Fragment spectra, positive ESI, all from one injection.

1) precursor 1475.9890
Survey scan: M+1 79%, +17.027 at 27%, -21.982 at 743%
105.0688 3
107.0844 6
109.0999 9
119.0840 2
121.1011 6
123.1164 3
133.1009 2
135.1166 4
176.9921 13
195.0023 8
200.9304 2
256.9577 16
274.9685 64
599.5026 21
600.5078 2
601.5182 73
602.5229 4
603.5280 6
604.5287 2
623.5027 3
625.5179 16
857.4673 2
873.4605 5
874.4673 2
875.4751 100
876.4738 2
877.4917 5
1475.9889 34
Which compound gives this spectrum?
Best ion formula, uncertain: C81H146NaO17P2+. This scan alone may not settle the call. Much of the strong signal is not assigned to this ion. Retention time: 15.4 min. Collision energy 40.

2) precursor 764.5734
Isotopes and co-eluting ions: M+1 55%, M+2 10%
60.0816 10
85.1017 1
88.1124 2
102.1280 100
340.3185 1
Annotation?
Small ions: 102.1280 C6H16N+, 60.0816 C3H10N+. Retention time: 15.5 min. Collision energy 40.

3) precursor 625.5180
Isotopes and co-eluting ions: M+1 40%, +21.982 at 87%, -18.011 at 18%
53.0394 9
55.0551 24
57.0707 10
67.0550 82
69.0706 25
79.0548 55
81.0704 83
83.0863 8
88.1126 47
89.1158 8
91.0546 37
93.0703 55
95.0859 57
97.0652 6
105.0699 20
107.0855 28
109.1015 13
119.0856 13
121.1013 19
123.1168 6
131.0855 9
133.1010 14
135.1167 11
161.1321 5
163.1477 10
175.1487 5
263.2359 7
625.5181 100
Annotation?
Likely formula C41H70O5 ([M+H-H2O]+, ion C41H69O4+). This scan alone may not settle the call. Retention time: 15.5 min. Collision energy 40.
Peak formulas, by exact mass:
  53.0394 = C4H5+
  55.0551 = C4H7+
  57.0707 = C4H9+
  67.0550 = C5H7+
  69.0706 = C5H9+
  79.0548 = C6H7+
  81.0704 = C6H9+
  83.0863 = C6H11+
  91.0546 = C7H7+
  93.0703 = C7H9+
  95.0859 = C7H11+
  97.0652 = C6H9O+
  105.0699 = C8H9+
  107.0855 = C8H11+
  109.1015 = C8H13+
  119.0856 = C9H11+
  121.1013 = C9H13+
  123.1168 = C9H15+
  131.0855 = C10H11+
  133.1010 = C10H13+
  135.1167 = C10H15+
  161.1321 = C12H17+
  163.1477 = C12H19+
  175.1487 = C13H19+
  625.5181 = C41H69O4+ (precursor)

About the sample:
Species: Mus musculus
Mass spectrometer: Thermo Q Exactive Plus Orbitrap
Sample: method: positive ion mode, reversed phase C18; genotype: Fgf21 floxed control (wild type); treatment: transverse aortic constriction; time: 3 days post-surgery; material: heart; sample source: Heart
Data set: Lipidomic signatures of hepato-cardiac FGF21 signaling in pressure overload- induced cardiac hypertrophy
